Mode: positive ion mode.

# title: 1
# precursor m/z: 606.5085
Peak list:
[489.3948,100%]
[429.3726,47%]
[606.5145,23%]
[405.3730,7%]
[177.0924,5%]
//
Candidate ion formulas, none certain: C37H68NO5+ 0.87. If right, neutral C37H64O5, [M+NH4]+. If C37H68NO5+: fragment formulas: 489.3948 C31H53O4+, 429.3726 C29H49O2+, 405.3730 C27H49O2+, 177.0924 C11H13O2+. It comes off at 5.7 min.

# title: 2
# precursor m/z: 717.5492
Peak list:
[717.5506,100%] "C39H78N2O7P+ precursor"
[184.0737,25%] "C5H15NO4P+"
[618.1820,3%]
[699.5502,2%]
[617.1763,2%]
[715.2908,1%]
[185.0780,1%]
//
A weak lead: SM 34:2;O3, C39H77N2O7P, [M+H]+. (p = 0.51). It comes off at 5.2 min.

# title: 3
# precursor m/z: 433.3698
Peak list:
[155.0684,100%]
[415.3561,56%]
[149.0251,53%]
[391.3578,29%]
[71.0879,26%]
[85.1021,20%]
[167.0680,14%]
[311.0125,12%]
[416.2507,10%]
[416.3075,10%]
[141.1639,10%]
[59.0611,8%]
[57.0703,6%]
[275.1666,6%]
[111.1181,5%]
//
Small ions: 141.1639 C10H21+, 85.1021 C6H13+, 59.0611 C2H7N2+, 57.0703 C4H9+. It comes off at 4.9 min.

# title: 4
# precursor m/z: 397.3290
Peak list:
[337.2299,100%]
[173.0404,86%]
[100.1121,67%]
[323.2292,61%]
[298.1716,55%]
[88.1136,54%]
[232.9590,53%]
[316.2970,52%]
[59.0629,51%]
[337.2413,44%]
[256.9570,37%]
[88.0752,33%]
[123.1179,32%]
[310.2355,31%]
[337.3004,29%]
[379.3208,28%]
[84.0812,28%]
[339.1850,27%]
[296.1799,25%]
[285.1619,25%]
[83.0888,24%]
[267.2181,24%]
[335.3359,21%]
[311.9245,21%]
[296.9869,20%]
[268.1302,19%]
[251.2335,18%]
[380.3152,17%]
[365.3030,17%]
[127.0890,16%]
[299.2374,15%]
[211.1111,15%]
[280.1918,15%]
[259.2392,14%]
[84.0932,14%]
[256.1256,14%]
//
Neutral losses: H2O to 379.3208, CH4O to 365.3030. Small ions: 123.1179 C9H15+, 100.1121 C6H14N+, 88.0752 C4H10NO+, 84.0812 C5H10N+. It comes off at 3.6 min.

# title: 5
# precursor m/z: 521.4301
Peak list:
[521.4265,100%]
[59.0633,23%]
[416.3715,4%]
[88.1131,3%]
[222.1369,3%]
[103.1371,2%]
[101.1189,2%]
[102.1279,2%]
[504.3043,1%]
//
Small ions: 102.1279 C6H16N+, 88.1131 C5H14N+. It comes off at 4.9 min.

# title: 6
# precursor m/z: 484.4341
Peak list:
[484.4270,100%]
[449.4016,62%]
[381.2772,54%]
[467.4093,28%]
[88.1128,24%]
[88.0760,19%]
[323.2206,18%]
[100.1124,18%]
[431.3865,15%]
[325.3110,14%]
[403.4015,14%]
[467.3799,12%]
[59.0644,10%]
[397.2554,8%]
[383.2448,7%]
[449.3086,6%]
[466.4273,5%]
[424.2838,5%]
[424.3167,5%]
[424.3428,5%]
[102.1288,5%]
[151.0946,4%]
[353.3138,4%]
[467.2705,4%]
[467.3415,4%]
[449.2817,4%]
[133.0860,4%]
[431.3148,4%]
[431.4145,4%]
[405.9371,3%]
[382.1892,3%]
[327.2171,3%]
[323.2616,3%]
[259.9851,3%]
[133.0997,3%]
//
Neutral losses: NH3 to 467.4093. Small ions: 102.1288 C6H16N+, 100.1124 C6H14N+, 88.1128 C5H14N+, 88.0760 C4H10NO+. It comes off at 3.6 min.

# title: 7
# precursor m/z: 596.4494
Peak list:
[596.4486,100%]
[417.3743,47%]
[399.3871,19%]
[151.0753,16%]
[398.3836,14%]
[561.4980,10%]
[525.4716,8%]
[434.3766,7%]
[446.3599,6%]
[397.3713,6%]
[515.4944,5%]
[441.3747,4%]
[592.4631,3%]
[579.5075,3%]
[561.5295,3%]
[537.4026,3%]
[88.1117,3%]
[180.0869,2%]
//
Candidate ion formulas, none certain: C38H62NO2S+ 0.12. Small ions: 88.1117 C5H14N+. It comes off at 4.7 min.

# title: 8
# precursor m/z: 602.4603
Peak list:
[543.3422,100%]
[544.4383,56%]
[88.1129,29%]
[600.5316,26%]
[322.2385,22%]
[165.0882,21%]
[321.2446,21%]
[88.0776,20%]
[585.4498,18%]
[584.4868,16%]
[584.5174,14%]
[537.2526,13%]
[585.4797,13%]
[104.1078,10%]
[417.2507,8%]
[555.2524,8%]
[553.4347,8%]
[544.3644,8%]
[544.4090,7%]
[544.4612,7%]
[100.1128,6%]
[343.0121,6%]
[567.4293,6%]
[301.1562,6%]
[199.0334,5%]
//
Small ions: 104.1078 C5H14NO+, 100.1128 C6H14N+, 88.1129 C5H14N+. It comes off at 4.2 min.

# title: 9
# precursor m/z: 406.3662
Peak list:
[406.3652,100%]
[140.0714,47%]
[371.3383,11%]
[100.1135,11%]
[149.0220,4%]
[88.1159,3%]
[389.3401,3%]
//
Candidate ion formulas, none certain: C26H48NO2+ 0.74. If right, neutral C26H47NO2, [M+H]+. If C26H48NO2+: fragments: 389.3401 C26H45O2+, 140.0714 C7H10NO2+. It comes off at 4.1 min.

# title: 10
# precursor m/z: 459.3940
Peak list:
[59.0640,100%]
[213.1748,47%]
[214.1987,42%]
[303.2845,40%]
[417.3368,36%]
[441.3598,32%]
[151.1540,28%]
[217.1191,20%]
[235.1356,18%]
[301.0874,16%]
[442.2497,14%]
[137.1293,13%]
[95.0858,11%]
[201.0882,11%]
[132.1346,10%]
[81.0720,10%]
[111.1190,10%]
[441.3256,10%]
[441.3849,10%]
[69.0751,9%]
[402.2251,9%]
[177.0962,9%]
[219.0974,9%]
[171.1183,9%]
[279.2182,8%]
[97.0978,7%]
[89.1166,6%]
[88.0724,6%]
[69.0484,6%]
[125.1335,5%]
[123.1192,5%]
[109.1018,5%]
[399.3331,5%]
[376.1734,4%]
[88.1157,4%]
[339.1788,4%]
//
Small ions: 125.1335 C9H17+, 95.0858 C7H11+. It comes off at 3.7 min.

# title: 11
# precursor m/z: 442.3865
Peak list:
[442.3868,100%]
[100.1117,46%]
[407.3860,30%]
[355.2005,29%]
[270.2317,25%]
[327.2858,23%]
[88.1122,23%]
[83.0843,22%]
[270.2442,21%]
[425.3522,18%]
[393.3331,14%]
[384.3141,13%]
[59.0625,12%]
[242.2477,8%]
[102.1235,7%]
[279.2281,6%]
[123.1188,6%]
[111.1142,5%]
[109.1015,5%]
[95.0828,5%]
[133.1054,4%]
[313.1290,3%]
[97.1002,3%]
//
Small ions: 109.1015 C8H13+, 100.1117 C6H14N+, 88.1122 C5H14N+. It comes off at 3.6 min.

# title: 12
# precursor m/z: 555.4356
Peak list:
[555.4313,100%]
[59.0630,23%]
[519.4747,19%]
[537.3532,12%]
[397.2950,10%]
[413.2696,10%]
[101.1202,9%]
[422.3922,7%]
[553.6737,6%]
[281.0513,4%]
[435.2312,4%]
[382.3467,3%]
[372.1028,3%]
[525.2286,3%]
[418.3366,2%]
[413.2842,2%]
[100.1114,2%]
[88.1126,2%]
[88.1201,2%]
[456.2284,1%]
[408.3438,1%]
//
Small ions: 100.1114 C6H14N+, 88.1126 C5H14N+. It comes off at 4.3 min.

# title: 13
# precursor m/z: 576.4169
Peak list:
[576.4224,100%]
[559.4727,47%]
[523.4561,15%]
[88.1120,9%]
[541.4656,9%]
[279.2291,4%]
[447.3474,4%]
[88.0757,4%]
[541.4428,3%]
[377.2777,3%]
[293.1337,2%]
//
Small ions: 88.1120 C5H14N+, 88.0757 C4H10NO+. It comes off at 4.7 min.

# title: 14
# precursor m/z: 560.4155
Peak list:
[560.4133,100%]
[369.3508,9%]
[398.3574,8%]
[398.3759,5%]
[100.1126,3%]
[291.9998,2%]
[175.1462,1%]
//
Candidate ion formulas, none certain: C30H58NO8+ 0.48. Small ions: 100.1126 C6H14N+. It comes off at 4.0 min.

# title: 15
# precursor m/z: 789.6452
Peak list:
[184.0735,100%] "C5H15NO4P+"
[185.0766,49%]
[186.0779,36%]
[787.0855,6%]
[187.0809,5%]
//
Best ion formula, uncertain: C44H90N2O7P+. This scan alone may not settle the call. (p = 0.73). It comes off at 6.9 min.

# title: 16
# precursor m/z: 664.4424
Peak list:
[664.4426,100%] "C37H62NO9+ precursor"
[629.4028,77%] "C37H57O8+"
[161.1318,25%]
[347.1473,17%]
[301.1401,7%]
[265.2529,7%] "C18H33O+"
[329.1332,7%] "C26H17+"
[423.2718,6%]
[283.1325,6%] "C18H19O3+"
[201.1273,6%] "C14H17O+"
[405.2596,4%]
[611.3941,4%] "C37H55O7+"
[601.4128,3%] "C36H57O7+"
[453.3620,3%]
[285.1477,3%] "C18H21O3+"
//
Best ion formula, uncertain: C37H62NO9+. (p = 0.64). It comes off at 3.6 min.

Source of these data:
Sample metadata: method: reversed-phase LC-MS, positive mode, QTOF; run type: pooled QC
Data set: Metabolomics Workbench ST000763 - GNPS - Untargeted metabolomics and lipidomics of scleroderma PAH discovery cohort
